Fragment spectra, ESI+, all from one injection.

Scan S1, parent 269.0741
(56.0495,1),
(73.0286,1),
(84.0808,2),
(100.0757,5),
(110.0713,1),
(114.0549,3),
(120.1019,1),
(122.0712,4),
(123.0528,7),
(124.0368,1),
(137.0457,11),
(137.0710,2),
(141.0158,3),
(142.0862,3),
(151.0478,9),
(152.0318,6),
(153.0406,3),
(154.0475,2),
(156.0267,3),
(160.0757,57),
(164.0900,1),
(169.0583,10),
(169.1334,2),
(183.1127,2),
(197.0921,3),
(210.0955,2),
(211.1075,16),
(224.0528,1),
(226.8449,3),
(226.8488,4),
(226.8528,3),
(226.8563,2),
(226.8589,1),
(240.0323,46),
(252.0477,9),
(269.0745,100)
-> Composition C9H14N2NaO6+; not identified further. This ion alone may not settle the call. Collision energy 30.

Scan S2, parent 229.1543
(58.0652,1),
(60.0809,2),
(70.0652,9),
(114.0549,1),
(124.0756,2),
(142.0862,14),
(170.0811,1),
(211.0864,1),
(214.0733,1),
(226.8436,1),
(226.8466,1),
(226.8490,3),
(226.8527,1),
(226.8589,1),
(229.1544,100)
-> Tentatively Tmap, CC(C(=O)N1CCCC1C(=O)[O-])[N+](C)(C)C (C11H21N2O3, [M]+). Class: Carboxylic acids and derivatives. Collision energy 30.
Candidates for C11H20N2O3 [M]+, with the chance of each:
  Tmap, CC(C(=O)N1CCCC1C(=O)[O-])[N+](C)(C)C (69%)
  none of these (31%)
Assigned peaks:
  229.1544 = precursor
  170.0811 = C8H12NO3+ (loss of C3H9N)
  142.0862 = C7H12NO2+ (loss of C4H9NO)
  124.0756 = C7H10NO+
  114.0549 = C5H8NO2+
  70.0652 = C4H8N+
  60.0809 = C3H10N+
  58.0652 = C3H8N+

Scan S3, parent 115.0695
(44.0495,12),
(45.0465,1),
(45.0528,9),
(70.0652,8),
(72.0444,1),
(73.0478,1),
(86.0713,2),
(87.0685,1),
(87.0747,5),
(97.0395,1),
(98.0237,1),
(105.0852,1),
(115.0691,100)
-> Composition C4H8N3O+; not identified further. The selected precursor is its M+1 isotope peak. Collision energy 30.

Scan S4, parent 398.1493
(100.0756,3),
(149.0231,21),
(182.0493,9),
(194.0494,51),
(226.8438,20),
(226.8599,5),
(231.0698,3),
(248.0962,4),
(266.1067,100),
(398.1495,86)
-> Likely formula C16H23N5O5S ([M+H]+, ion C16H24N5O5S+). Collision energy 30.
Candidates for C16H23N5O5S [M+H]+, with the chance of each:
  2-Methylthioribosyl-trans-zeatin, CSc1nc(NCC=C(C)CO)c2ncn(C3OC(CO)C(O)C3O)c2n1 (36%)
  none of these (64%)
Assigned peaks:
  398.1495 = precursor
  266.1067 = C11H16N5OS+
  248.0962 = C11H14N5S+
  194.0494 = C7H8N5S+
  182.0493 = C6H8N5S+
  149.0231 = C8H5O3+

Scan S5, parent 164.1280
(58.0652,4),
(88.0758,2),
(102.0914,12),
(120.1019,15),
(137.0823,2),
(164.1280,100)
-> Likely tris(2-hydroxyethyl)-methylazanium, C[N+](CCO)(CCO)CCO (C7H18NO3, [M]+). Class: Organonitrogen compounds. Collision energy 30.
Candidates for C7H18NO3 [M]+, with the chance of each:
  tris(2-hydroxyethyl)-methylazanium, C[N+](CCO)(CCO)CCO (75%)
  none of these (25%)
Assigned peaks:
  164.1280 = precursor
  120.1019 = C5H14NO2+ (loss of C2H4O)
  102.0914 = C5H12NO+ (loss of C2H6O2)
  88.0758 = C4H10NO+ (loss of C3H8O2)
  58.0652 = C3H8N+

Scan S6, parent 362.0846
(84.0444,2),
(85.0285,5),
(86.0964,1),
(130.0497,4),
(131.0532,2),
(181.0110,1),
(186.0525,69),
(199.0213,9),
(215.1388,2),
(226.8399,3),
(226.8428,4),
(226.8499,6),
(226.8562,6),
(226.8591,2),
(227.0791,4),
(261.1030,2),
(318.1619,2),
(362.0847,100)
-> Likely formula C15H17NO8 ([M+Na]+, ion C15H17NNaO8+). Class: Organooxygen compounds. Collision energy 30.
Candidates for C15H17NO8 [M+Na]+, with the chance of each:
  6-Hydroxy-5-methoxyindole glucuronide, COc1cc2cc[nH]c2cc1OC1OC(C(=O)O)C(O)C(O)C1O (7%)
  5-Hydroxy-6-methoxyindole glucuronide, COc1cc2[nH]ccc2cc1OC1OC(C(=O)O)C(O)C(O)C1O (3%)
  none of these (90%)
Assigned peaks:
  362.0847 = precursor
  199.0213 = C6H8NaO6+
  186.0525 = C9H9NNaO2+
  130.0497 = C5H8NO3+
  85.0285 = C4H5O2+

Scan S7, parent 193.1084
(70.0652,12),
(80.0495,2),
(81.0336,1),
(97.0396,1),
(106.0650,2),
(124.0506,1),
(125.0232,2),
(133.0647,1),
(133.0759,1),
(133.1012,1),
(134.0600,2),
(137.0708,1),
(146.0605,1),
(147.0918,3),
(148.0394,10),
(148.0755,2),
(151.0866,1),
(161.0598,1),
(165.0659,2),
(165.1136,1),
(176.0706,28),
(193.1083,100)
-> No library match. Formula: undetermined. By mass alone: 147.0918 C9H11N2+, 106.0650 C7H8N+, 80.0495 C5H6N+, 70.0652 C4H8N+. Collision energy 30.

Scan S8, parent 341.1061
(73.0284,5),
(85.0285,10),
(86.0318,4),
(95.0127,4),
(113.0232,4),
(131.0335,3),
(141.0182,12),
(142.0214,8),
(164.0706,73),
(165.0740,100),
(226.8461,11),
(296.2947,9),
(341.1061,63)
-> Composition C15H18NO8+; not identified further. The selected precursor is its M+1 isotope peak. Collision energy 30.

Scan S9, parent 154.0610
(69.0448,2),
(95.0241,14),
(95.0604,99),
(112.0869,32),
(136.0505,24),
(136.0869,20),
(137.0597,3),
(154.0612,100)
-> Tentatively 4-amino-2-methylpyrimidine-5-carboxylic acid, Cc1ncc(C(=O)O)c(N)n1 (C6H7N3O2, [M+H]+). Collision energy 30.
Candidates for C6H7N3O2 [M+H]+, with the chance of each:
  4-amino-2-methylpyrimidine-5-carboxylic acid, Cc1ncc(C(=O)O)c(N)n1 (61%)
  none of these (39%)
Assigned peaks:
  154.0612 = precursor
  136.0505 = C6H6N3O+ (loss of H2O)
  95.0604 = C5H7N2+ (loss of CHNO2)
  95.0241 = C4H3N2O+ (loss of C2H5NO)

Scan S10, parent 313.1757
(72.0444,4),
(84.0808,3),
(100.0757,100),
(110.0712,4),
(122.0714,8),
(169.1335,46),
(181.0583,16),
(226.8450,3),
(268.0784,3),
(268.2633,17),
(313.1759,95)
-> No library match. Ranked ion formulas (unconfirmed): C15H25N2O5+ 0.30. By mass alone: 169.1335 C9H17N2O+, 122.0714 C6H8N3+, 100.0757 C5H10NO+. Collision energy 30.

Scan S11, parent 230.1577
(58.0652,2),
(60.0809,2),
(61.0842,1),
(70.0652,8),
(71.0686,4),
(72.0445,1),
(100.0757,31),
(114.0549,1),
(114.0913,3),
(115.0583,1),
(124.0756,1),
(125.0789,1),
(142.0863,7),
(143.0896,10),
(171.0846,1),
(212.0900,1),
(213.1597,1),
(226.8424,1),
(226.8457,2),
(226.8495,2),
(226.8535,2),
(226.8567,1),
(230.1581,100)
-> Tentatively Tmap, CC(C(=O)N1CCCC1C(=O)[O-])[N+](C)(C)C (C11H21N2O3, [M]+). Class: Carboxylic acids and derivatives. The selected precursor is its M+1 isotope peak. Collision energy 30.

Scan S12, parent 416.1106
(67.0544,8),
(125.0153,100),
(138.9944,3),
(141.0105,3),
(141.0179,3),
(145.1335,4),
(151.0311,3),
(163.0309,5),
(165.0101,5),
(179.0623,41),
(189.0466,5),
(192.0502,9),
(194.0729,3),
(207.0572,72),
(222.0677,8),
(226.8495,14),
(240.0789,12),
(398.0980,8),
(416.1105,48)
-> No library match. Ranked ion formulas (unconfirmed): C17H23NO9P+ 0.75; C18H23ClNO8+ 0.24. The first would be C17H22NO9P as [M+H]+. Assuming C17H23NO9P+: fragments: 240.0789 C11H15NO3P+, 192.0502 C6H10NO6+, 67.0544 C5H7+. Precursor loses C6H8O6 to 240.0789. Collision energy 30.

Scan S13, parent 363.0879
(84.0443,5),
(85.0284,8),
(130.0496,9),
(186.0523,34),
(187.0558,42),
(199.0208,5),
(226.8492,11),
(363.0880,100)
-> Likely formula C15H17NO8 ([M+Na]+, ion C15H17NNaO8+). Class: Organooxygen compounds. The selected precursor is its M+1 isotope peak. Collision energy 30.

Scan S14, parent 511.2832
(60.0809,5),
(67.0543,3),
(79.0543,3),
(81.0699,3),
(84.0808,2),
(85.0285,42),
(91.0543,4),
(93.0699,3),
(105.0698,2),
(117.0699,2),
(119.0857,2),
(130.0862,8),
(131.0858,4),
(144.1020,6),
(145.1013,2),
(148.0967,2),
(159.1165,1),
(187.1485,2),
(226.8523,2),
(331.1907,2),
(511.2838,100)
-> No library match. Ranked ion formulas (unconfirmed): C26H43N2O6S+ 0.72. Assuming C26H43N2O6S+: assigned ions: 331.1907 C20H27O4+, 187.1485 C14H19+, 148.0967 C6H14NO3+, 145.1013 C11H13+, 144.1020 C7H14NO2+, 131.0858 C10H11+, 130.0862 C6H12NO2+, 119.0857 C9H11+, 117.0699 C9H9+, 105.0698 C8H9+, 93.0699 C7H9+, 91.0543 C7H7+, 85.0285 C4H5O2+, 84.0808 C5H10N+, 81.0699 C6H9+, 79.0543 C6H7+, 67.0543 C5H7+, 60.0809 C3H10N+. Collision energy 30.

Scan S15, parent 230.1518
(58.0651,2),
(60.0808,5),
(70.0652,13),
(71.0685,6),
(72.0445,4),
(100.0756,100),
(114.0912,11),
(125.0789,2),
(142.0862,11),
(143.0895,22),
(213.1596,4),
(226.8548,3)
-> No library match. Formula: undetermined. By mass alone: 142.0862 C7H12NO2+, 114.0912 C6H12NO+, 100.0756 C5H10NO+, 70.0652 C4H8N+. Collision energy 30.

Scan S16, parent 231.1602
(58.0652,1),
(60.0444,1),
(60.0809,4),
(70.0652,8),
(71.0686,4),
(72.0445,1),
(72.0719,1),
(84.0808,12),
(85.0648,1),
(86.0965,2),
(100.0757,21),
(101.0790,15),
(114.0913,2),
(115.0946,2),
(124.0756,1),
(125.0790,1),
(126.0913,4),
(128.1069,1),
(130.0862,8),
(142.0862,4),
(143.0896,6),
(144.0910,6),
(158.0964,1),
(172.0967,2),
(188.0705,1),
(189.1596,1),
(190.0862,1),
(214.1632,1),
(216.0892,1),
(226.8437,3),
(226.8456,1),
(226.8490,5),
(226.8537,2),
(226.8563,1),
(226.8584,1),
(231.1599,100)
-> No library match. Formula: undetermined. By mass alone: 158.0964 C11H12N+, 84.0808 C5H10N+, 70.0652 C4H8N+, 58.0652 C3H8N+. Collision energy 30.
